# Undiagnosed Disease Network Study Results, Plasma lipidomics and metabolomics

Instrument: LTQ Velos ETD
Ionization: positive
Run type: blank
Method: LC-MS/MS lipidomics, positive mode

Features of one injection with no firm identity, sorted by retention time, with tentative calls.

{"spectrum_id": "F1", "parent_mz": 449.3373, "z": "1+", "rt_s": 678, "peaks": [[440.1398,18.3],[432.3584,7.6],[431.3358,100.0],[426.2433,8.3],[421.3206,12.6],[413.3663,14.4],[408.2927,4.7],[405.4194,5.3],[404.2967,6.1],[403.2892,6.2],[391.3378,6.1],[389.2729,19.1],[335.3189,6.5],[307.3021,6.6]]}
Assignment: Best ion formula, uncertain: C26H45N2O4+. A better scan would help confirm this. Some main peaks are unassigned, so the spectrum may be mixed.

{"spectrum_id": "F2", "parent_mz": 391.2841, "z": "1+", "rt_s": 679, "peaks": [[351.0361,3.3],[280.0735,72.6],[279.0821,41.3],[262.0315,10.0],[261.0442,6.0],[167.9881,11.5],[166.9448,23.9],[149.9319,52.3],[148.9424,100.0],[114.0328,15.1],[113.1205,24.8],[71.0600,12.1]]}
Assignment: Composition C24H39O4+; not identified further. A better scan would help confirm this. Some main peaks are unassigned, so the spectrum may be mixed.

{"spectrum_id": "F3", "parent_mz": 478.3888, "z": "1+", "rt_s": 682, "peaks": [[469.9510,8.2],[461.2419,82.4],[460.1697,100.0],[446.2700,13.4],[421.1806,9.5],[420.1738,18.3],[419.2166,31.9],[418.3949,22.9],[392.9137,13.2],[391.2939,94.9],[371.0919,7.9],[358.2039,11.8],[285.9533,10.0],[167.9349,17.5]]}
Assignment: Best ion formula, uncertain: C29H52NO4+. A better scan would help confirm this. Some main peaks are unassigned, so the spectrum may be mixed.

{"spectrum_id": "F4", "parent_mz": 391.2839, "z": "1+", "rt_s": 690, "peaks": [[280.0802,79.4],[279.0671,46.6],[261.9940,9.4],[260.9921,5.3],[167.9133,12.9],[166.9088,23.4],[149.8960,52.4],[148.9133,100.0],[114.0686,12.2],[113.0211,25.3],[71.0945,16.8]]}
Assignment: Best ion formula, uncertain: C24H39O4+. A better scan would help confirm this. Some main peaks are unassigned, so the spectrum may be mixed.

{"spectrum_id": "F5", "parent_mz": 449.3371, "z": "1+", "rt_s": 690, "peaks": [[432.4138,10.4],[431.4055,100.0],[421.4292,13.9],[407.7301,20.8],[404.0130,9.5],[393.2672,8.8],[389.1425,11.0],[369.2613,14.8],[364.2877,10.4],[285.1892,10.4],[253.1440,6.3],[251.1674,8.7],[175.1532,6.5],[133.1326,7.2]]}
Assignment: Best ion formula, uncertain: C26H45N2O4+. A better scan would help confirm this. Some main peaks are unassigned, so the spectrum may be mixed.

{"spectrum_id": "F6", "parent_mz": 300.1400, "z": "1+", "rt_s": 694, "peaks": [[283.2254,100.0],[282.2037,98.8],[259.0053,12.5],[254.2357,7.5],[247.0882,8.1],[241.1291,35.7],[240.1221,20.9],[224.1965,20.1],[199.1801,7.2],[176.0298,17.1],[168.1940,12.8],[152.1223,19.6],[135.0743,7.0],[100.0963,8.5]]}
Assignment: Best ion formula, uncertain: C10H18N7O4+. A better scan would help confirm this. Some main peaks are unassigned, so the spectrum may be mixed.

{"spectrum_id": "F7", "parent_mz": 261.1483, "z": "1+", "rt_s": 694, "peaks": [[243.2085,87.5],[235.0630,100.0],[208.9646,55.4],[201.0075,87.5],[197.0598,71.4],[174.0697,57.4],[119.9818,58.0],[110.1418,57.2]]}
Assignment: Best ion formula, uncertain: C16H21O3+. This ion alone may not settle the call.

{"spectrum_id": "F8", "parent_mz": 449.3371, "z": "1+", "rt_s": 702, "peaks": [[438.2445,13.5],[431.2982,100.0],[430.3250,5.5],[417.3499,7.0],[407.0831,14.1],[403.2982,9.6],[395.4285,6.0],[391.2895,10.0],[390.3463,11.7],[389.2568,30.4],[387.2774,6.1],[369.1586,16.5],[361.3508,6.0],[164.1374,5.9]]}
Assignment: Composition C26H45N2O4+; not identified further. A better scan would help confirm this. Some main peaks are unassigned, so the spectrum may be mixed.

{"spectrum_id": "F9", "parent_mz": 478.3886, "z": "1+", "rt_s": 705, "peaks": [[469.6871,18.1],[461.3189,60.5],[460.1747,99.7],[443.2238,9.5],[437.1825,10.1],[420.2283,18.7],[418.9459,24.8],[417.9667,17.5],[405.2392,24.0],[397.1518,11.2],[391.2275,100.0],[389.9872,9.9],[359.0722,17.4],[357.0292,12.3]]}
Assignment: Best ion formula, uncertain: C29H52NO4+. A better scan would help confirm this. Some main peaks are unassigned, so the spectrum may be mixed.

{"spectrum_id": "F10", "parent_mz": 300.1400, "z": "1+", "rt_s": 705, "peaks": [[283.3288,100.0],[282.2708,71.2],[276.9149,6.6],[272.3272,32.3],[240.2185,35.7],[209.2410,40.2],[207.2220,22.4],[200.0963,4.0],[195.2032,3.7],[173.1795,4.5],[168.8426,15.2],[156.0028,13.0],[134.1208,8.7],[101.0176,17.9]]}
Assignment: Best ion formula, uncertain: C10H18N7O4+. A better scan would help confirm this. Some main peaks are unassigned, so the spectrum may be mixed.

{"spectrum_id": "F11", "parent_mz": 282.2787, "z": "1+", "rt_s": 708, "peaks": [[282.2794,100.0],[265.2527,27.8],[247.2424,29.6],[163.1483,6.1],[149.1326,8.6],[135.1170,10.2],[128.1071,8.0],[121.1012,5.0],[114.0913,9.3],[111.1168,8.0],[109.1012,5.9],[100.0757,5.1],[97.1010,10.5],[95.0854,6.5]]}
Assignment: Tentatively the lipid FA 18:1 amide (C18H35NO, [M+H]+). (p = 0.53).
Peak formulas, by exact mass: 282.2794 precursor; 265.2527 C18H33O+ (loss of NH3); 247.2424 C18H31+ (loss of H2O + NH3); 149.1326 C11H17+ (loss of C7H19NO); 135.1170 C10H15+ (loss of C8H21NO); 128.1071 C7H14NO+ (loss of C11H22); 121.1012 C9H13+ (loss of C9H23NO); 114.0913 C6H12NO+ (loss of C12H24); 111.1168 C8H15+ (loss of C10H21NO); 109.1012 C8H13+ (loss of C10H23NO); 100.0757 C5H10NO+ (loss of C13H26); 97.1010 C7H13+ (loss of C11H23NO); 95.0854 C7H11+ (loss of C11H25NO)

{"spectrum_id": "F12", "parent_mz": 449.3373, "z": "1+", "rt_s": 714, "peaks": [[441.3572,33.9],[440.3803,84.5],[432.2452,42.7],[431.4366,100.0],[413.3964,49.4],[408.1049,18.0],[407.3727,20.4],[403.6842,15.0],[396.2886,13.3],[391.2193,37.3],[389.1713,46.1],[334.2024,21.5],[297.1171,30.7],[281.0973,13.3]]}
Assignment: Best ion formula, uncertain: C26H45N2O4+. A better scan would help confirm this. Some main peaks are unassigned, so the spectrum may be mixed.

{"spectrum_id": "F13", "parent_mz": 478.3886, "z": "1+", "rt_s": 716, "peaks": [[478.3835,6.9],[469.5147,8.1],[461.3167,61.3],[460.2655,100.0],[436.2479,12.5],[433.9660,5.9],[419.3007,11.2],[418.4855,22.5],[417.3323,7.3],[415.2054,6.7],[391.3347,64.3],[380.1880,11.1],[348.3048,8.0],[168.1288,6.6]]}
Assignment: Best ion formula, uncertain: C29H52NO4+. A better scan would help confirm this. Some main peaks are unassigned, so the spectrum may be mixed.

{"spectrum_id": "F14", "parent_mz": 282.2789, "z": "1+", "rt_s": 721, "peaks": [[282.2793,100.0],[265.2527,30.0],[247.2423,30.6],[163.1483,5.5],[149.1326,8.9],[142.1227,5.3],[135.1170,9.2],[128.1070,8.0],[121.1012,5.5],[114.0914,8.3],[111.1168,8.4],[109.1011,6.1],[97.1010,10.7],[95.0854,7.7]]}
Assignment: Tentatively the lipid FA 18:1 amide (C18H35NO, [M+H]+). (p = 0.53).
Peak formulas, by exact mass: 282.2793 precursor; 265.2527 C18H33O+ (loss of NH3); 247.2423 C18H31+ (loss of H2O + NH3); 149.1326 C11H17+ (loss of C7H19NO); 142.1227 C8H16NO+ (loss of C10H20); 135.1170 C10H15+ (loss of C8H21NO); 128.1070 C7H14NO+ (loss of C11H22); 121.1012 C9H13+ (loss of C9H23NO); 114.0914 C6H12NO+ (loss of C12H24); 111.1168 C8H15+ (loss of C10H21NO); 109.1011 C8H13+ (loss of C10H23NO); 97.1010 C7H13+ (loss of C11H23NO); 95.0854 C7H11+ (loss of C11H25NO)

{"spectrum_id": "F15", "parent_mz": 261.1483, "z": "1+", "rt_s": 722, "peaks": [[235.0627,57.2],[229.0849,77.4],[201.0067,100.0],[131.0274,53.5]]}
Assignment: Composition C16H21O3+; not identified further. A better scan would help confirm this.

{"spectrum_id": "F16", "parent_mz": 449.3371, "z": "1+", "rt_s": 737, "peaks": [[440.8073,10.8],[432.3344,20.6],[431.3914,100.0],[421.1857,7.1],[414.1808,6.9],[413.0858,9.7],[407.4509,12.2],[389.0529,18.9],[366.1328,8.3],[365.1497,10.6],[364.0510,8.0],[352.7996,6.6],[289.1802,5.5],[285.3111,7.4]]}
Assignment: Best ion formula, uncertain: C26H45N2O4+. A better scan would help confirm this. Some main peaks are unassigned, so the spectrum may be mixed.

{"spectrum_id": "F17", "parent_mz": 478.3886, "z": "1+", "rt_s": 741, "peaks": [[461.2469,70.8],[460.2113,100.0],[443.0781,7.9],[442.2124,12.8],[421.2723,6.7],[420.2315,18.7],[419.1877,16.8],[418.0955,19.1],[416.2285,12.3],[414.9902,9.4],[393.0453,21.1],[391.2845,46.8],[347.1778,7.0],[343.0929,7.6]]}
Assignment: Best ion formula, uncertain: C29H52NO4+. Some main peaks are unassigned, so the spectrum may be mixed.

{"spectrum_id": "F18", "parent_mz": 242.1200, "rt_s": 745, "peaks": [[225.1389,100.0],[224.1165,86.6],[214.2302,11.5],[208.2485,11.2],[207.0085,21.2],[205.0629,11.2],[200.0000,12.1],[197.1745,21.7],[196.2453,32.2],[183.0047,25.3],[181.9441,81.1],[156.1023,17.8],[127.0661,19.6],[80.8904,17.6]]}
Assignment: Best ion formula, uncertain: C12H20NO2S+. A better scan would help confirm this. Some main peaks are unassigned, so the spectrum may be mixed.

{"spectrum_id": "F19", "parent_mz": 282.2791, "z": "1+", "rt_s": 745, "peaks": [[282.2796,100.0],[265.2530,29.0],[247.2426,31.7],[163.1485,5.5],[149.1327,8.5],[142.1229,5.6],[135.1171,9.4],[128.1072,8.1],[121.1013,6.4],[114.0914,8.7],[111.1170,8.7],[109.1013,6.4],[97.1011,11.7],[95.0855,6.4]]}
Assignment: Tentatively the lipid FA 18:1 amide (C18H35NO, [M+H]+). (p = 0.53).
Peak formulas, by exact mass: 282.2796 precursor; 265.2530 C18H33O+ (loss of NH3); 247.2426 C18H31+ (loss of H2O + NH3); 149.1327 C11H17+ (loss of C7H19NO); 142.1229 C8H16NO+ (loss of C10H20); 135.1171 C10H15+ (loss of C8H21NO); 128.1072 C7H14NO+ (loss of C11H22); 121.1013 C9H13+ (loss of C9H23NO); 114.0914 C6H12NO+ (loss of C12H24); 111.1170 C8H15+ (loss of C10H21NO); 109.1013 C8H13+ (loss of C10H23NO); 97.1011 C7H13+ (loss of C11H23NO); 95.0855 C7H11+ (loss of C11H25NO)

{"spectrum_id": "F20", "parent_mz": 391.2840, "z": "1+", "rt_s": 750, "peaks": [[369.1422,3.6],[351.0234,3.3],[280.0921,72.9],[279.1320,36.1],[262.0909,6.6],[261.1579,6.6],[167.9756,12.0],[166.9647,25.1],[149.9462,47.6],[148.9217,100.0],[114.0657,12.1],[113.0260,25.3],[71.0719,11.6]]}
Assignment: Best ion formula, uncertain: C24H39O4+. A better scan would help confirm this. Some main peaks are unassigned, so the spectrum may be mixed.

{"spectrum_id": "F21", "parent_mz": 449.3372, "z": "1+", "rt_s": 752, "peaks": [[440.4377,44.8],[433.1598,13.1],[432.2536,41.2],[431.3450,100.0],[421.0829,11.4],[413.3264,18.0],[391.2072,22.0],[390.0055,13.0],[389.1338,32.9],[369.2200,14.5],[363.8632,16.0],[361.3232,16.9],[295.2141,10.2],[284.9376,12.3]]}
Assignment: Best ion formula, uncertain: C26H45N2O4+. A better scan would help confirm this. Some main peaks are unassigned, so the spectrum may be mixed.

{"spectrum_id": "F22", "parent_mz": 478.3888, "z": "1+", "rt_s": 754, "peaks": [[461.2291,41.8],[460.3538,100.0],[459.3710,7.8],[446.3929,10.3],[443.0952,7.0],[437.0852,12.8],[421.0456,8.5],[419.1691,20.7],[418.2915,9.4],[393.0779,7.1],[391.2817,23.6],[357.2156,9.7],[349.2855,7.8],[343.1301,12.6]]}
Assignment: Best ion formula, uncertain: C29H52NO4+.

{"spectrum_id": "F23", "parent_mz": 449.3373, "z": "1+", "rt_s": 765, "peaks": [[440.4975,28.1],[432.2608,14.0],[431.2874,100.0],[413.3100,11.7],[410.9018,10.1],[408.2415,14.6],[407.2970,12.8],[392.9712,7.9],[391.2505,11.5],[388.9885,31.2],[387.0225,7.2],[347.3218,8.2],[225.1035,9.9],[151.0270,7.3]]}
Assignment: Best ion formula, uncertain: C26H45N2O4+. A better scan would help confirm this. Some main peaks are unassigned, so the spectrum may be mixed.

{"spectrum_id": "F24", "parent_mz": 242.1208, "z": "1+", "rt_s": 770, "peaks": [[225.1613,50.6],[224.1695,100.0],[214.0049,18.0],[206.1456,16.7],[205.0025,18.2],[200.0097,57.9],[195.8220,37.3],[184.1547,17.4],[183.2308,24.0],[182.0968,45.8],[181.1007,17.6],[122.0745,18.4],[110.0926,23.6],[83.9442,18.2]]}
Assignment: Best ion formula, uncertain: C12H20NO2S+. A better scan would help confirm this. Some main peaks are unassigned, so the spectrum may be mixed.

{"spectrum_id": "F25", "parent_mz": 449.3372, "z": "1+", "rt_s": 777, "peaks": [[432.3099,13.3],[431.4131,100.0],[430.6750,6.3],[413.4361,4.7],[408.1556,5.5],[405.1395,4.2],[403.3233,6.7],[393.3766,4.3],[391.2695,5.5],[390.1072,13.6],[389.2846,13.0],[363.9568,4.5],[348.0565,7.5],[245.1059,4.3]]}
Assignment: Best ion formula, uncertain: C26H45N2O4+. A better scan would help confirm this. Some main peaks are unassigned, so the spectrum may be mixed.

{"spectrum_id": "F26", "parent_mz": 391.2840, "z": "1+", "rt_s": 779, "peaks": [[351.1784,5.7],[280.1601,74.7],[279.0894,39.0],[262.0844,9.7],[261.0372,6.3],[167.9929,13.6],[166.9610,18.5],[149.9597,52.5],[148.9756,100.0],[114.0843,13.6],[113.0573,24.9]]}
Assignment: Composition C24H39O4+; not identified further. A better scan would help confirm this. Some main peaks are unassigned, so the spectrum may be mixed.

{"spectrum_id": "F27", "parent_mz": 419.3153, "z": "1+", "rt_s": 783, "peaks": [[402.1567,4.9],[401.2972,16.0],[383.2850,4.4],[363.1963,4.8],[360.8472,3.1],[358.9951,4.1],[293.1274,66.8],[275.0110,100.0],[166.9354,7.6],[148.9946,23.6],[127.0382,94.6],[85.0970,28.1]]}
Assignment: Best ion formula, uncertain: C26H43O4+. Some main peaks are unassigned, so the spectrum may be mixed.

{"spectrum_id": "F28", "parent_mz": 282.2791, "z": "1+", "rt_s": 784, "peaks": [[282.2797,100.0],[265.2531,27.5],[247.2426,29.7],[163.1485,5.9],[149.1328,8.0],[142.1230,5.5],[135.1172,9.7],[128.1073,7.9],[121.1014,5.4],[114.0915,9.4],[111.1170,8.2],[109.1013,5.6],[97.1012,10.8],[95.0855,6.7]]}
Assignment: Tentatively the lipid FA 18:1 amide (C18H35NO, [M+H]+). (p = 0.53).
Peak formulas, by exact mass: 282.2797 precursor; 265.2531 C18H33O+ (loss of NH3); 247.2426 C18H31+ (loss of H2O + NH3); 149.1328 C11H17+ (loss of C7H19NO); 142.1230 C8H16NO+ (loss of C10H20); 135.1172 C10H15+ (loss of C8H21NO); 128.1073 C7H14NO+ (loss of C11H22); 121.1014 C9H13+ (loss of C9H23NO); 114.0915 C6H12NO+ (loss of C12H24); 111.1170 C8H15+ (loss of C10H21NO); 109.1013 C8H13+ (loss of C10H23NO); 97.1012 C7H13+ (loss of C11H23NO); 95.0855 C7H11+ (loss of C11H25NO)

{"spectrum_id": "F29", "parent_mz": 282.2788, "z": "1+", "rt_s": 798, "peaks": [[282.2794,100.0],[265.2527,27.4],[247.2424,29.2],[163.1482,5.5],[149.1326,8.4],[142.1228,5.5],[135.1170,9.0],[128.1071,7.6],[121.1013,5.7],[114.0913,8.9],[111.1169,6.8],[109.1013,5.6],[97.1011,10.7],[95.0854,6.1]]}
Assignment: Tentatively the lipid FA 18:1 amide (C18H35NO, [M+H]+). (p = 0.50).
Peak formulas, by exact mass: 282.2794 precursor; 265.2527 C18H33O+ (loss of NH3); 247.2424 C18H31+ (loss of H2O + NH3); 149.1326 C11H17+ (loss of C7H19NO); 142.1228 C8H16NO+ (loss of C10H20); 135.1170 C10H15+ (loss of C8H21NO); 128.1071 C7H14NO+ (loss of C11H22); 121.1013 C9H13+ (loss of C9H23NO); 114.0913 C6H12NO+ (loss of C12H24); 111.1169 C8H15+ (loss of C10H21NO); 109.1013 C8H13+ (loss of C10H23NO); 97.1011 C7H13+ (loss of C11H23NO); 95.0854 C7H11+ (loss of C11H25NO)
